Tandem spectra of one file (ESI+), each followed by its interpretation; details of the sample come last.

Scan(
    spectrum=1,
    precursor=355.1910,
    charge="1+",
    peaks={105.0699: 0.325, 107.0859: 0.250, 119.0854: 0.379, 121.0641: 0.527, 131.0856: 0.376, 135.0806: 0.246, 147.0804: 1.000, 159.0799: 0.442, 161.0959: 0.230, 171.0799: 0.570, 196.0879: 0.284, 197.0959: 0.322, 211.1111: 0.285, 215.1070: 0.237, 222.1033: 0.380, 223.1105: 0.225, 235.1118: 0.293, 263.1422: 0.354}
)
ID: Likely formula C22H26O4 ([M+H]+, ion C22H27O4+). Estimated probability 0.82. Retention time: 10.9 min.
Candidates for C22H28O5 [M+H-H2O]+, with the chance of each: meprednisone, CC1CC2C3CCC4=CC(=O)C=CC4(C)C3C(=O)CC2(C)C1(O)C(=O)CO: 0.07; Prednylidene, C=C1CC2C3CCC4=CC(=O)C=CC4(C)C3C(O)CC2(C)C1(O)C(=O)CO: 0.03; not listed: 0.90
Peak formulas, by exact mass: 105.0699: C8H9+; 107.0859: C8H11+; 119.0854: C9H11+; 121.0641: C8H9O+; 131.0856: C10H11+; 135.0806: C9H11O+; 147.0804: C10H11O+; 159.0799: C11H11O+ (loss of C11H16O3); 161.0959: C11H13O+ (loss of C11H14O3); 171.0799: C12H11O+ (loss of C10H16O3); 196.0879: C14H12O+•; 197.0959: C14H13O+ (loss of C8H14O3); 211.1111: C15H15O+ (loss of C7H12O3); 215.1070: C14H15O2+ (loss of C8H12O2); 222.1033: C16H14O+•; 235.1118: C17H15O+ (loss of C5H12O3); 263.1422: C19H19O+ (loss of C3H8O3)

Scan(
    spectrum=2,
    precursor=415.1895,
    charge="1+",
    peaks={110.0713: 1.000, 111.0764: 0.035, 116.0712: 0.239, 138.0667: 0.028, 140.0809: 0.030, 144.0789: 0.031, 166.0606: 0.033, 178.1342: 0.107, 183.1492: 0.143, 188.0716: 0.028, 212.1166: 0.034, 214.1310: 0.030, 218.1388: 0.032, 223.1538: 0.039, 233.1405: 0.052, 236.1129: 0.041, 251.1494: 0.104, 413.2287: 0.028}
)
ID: Tentatively Dexamethasone, CC1CC2C3CCC4=CC(=O)C=CC4(C)C3(F)C(O)CC2(C)C1(O)C(=O)CO or a related isomer (C22H29FO5, [M+Na]+). Another ion of the same compound would help confirm this. Estimated probability 0.68. Retention time: 11.2 min.

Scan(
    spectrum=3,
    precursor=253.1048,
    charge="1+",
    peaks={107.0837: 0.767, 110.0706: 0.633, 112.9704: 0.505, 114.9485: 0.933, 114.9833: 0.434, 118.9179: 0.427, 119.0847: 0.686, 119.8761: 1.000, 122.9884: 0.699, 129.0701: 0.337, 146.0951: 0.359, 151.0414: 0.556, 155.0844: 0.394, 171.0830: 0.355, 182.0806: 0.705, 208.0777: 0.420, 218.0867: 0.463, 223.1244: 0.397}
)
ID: Fragments with one fitting formula: 129.0701 C10H9+. Retention time: 10.2 min.

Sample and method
Study organism: Environmental
MS platform: Agilent 6545 LC/Q-TOF
Treatment: Betamethasone
Medium: GAM medium
Data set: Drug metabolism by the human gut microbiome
Keywords: Human microbiome, drug metabolism
